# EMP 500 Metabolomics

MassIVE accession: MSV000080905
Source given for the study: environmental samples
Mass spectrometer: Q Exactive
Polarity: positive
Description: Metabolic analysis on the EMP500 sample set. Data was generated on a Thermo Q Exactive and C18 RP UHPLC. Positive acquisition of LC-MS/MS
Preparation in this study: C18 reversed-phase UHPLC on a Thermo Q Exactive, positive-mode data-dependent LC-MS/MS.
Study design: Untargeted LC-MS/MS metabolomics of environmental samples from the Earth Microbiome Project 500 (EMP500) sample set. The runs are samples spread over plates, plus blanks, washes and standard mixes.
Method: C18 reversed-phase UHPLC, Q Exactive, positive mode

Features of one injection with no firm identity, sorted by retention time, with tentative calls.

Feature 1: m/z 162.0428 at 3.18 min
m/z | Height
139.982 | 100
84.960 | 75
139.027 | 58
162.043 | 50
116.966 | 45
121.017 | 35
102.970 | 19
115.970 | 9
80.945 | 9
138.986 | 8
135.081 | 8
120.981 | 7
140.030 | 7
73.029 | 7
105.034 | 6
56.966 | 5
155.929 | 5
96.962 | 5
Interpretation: Neutral losses: C3H9N to 102.970. No confident formula. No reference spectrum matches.

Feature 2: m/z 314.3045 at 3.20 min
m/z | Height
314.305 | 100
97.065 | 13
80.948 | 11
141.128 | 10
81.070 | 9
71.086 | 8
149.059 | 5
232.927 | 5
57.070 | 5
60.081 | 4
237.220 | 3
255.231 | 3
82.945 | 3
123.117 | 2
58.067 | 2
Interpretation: Ion formula probably C19H40NO2+. A better scan would help confirm this.
Peak assignments: m/z 314.305 C19H40NO2+ (precursor) | m/z 255.231 C16H31O2+ loss of C3H9N | m/z 237.220 C16H29O+ loss of C3H11NO | m/z 141.128 C9H17O+ loss of C10H23NO | m/z 123.117 C9H15+ loss of C10H25NO2 | m/z 97.065 C6H9O+ | m/z 81.070 C6H9+ | m/z 71.086 C5H11+ | m/z 60.081 C3H10N+ | m/z 57.070 C4H9+

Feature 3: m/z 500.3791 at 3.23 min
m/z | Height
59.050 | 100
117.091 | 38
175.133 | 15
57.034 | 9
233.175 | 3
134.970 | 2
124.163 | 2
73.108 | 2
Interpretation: [M+NH4]+ of C24H50O9, probably PPG (8), CC(O)COC(C)COC(C)COC(C)COC(C)COC(C)COC(C)COC(C)CO. Class: Organooxygen compounds.
Chance of each structure for C24H50O9 [M+NH4]+: PPG (8), CC(O)COC(C)COC(C)COC(C)COC(C)COC(C)COC(C)COC(C)CO 72% | CC(O)COC(C)COC(C)COC(C)COCC(C)OCC(C)OCC(C)OCC(C)O 6% | other 22%
Peak assignments: m/z 175.133 C9H19O3+ | m/z 117.091 C6H13O2+ | m/z 59.050 C3H7O+ | m/z 57.034 C3H5O+
